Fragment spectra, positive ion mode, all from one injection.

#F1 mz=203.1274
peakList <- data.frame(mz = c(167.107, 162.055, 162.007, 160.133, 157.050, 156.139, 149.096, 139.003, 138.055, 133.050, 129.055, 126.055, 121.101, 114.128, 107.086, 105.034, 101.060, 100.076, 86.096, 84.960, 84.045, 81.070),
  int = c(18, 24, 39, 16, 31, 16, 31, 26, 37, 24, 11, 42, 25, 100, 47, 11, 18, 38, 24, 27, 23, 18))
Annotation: Precursor loses 2 H2O to 167.107, 3 H2O to 149.096. Fragments with one fitting formula: 133.050 C5H9O4+, 101.060 C5H9O2+, 86.096 C5H12N+, 81.070 C6H9+. Often a marker: 86.096 (leucine or isoleucine immonium); isomers are possible. Eluted at 228 s.

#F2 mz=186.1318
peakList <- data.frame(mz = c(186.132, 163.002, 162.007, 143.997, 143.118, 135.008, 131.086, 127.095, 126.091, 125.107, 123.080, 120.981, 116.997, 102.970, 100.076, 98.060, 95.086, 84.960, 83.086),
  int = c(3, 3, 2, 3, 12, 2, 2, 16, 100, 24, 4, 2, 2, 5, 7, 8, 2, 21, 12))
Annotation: Ion C9H17N2O2+, likely [M+H]+ of C9H16N2O2; structure open. What was isolated is the M+1 isotope of that ion. Confidence 0.87. Eluted at 183 s.

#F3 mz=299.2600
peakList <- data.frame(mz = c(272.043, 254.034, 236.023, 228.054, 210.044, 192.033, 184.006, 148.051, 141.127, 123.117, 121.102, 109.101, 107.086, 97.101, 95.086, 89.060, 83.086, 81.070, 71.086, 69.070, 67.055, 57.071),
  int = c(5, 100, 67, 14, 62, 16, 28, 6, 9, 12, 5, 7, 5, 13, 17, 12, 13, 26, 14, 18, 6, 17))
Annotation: Main product ions: 95.086 C7H11+, 81.070 C6H9+, 69.070 C5H9+. Ion C18H35O3+, likely [M+H]+ of C18H34O3; structure open. Much of the strong signal is not assigned to this ion. Eluted at 145 s.

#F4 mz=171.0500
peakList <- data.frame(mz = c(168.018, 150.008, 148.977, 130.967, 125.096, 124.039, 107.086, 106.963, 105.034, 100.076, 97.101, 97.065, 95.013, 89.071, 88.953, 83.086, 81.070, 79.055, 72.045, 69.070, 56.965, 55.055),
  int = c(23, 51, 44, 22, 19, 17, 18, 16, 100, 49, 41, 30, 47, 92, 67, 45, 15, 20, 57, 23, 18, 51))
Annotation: Fragments with one fitting formula: 100.076 C5H10NO+, 72.045 C3H6NO+. Eluted at 145 s.

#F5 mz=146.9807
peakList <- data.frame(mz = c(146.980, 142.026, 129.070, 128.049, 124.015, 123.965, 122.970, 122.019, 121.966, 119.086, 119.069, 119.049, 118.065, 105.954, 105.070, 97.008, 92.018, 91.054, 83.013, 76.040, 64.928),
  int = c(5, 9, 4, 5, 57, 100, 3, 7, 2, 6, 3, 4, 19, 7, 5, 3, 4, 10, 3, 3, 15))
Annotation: No annotation. Eluted at 272 s.

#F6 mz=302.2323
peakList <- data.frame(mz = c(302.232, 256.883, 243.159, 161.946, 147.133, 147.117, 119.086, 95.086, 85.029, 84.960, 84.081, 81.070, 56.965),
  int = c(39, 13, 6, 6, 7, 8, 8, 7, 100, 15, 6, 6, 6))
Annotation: Main product ions: 147.117 C11H15+, 119.086 C9H11+, 95.086 C7H11+, 85.029 C4H5O2+. Tentative composition C16H32NO4+. Confidence 0.74. Eluted at 114 s.

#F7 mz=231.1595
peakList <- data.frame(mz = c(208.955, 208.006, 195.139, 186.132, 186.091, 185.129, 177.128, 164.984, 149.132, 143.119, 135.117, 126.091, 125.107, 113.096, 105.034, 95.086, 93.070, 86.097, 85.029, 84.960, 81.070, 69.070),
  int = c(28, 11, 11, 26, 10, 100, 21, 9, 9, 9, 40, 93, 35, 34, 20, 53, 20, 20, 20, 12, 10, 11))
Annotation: Precursor loses 2 H2O to 195.139, 3 H2O to 177.128. Fragments with one fitting formula: 125.107 C7H13N2+, 113.096 C7H13O+, 95.086 C7H11+, 86.097 C5H12N+, 85.029 C4H5O2+. Often a marker: 86.097 (leucine or isoleucine immonium); isomers are possible. Eluted at 104 s.

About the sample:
Instrument: Q Exactive
Run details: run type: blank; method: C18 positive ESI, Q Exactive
Data set: Amerindians UrbanizationGradient
